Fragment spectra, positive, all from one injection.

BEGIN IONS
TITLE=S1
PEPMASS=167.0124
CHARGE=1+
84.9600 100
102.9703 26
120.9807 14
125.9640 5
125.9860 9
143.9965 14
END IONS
Reads as inorganic or metal-containing ion. (p = 0.80). Retention 22.8 min.

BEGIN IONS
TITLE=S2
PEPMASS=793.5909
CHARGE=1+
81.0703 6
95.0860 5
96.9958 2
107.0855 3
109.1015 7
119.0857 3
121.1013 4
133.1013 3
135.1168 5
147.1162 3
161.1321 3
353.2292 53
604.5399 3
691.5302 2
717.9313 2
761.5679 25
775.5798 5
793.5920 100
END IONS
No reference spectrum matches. Formula: undetermined. Small ions: 161.1321 C12H17+, 147.1162 C11H15+, 135.1168 C10H15+, 133.1013 C10H13+, 121.1013 C9H13+, 119.0857 C9H11+, 109.1015 C8H13+, 107.0855 C8H11+. Retention 21.3 min.

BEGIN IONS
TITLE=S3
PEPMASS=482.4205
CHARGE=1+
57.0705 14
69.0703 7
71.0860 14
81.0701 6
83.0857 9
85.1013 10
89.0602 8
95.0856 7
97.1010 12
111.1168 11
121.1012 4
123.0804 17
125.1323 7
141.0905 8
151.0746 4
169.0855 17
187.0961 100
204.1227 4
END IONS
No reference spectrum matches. Tentative formulas, best first: C29H56NO4+ 0.46. Small ions: 141.0905 C8H13O2+, 125.1323 C9H17+, 123.0804 C8H11O+, 111.1168 C8H15+, 97.1010 C7H13+, 95.0856 C7H11+, 85.1013 C6H13+, 83.0857 C6H11+, 81.0701 C6H9+, 69.0703 C5H9+. Retention 21.6 min.

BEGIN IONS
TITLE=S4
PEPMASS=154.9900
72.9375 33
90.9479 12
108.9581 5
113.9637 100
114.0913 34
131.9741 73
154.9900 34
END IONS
Reads as inorganic or metal-containing ion. (p = 0.80). Retention 21.5 min.

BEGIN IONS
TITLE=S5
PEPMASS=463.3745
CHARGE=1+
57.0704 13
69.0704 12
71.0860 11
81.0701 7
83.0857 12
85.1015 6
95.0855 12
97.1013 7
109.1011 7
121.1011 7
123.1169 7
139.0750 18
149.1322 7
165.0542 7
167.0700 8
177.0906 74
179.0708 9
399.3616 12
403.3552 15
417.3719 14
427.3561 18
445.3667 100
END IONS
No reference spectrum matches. Formula: undetermined. Small ions: 167.0700 C9H11O3+, 149.1322 C11H17+, 123.1169 C9H15+, 121.1011 C9H13+, 109.1011 C8H13+, 97.1013 C7H13+, 95.0855 C7H11+, 85.1015 C6H13+, 83.0857 C6H11+, 81.0701 C6H9+. Retention 21.5 min.

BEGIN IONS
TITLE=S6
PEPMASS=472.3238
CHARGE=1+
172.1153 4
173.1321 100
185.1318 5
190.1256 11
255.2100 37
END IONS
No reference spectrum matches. Tentative formulas, best first: C29H46NO2S+ 0.20. Small ions: 173.1321 C13H17+. Retention 21.6 min.

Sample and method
Organism: Solanum argenteum
Acquired on: Q Exactive Plus
Preparation in this study: Herbarium plant material extracted; LC-MS/MS on Q Exactive Plus in positive mode.
Sample: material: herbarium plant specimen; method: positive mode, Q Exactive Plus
Study: RFA Herbarium Solanum samples 2018
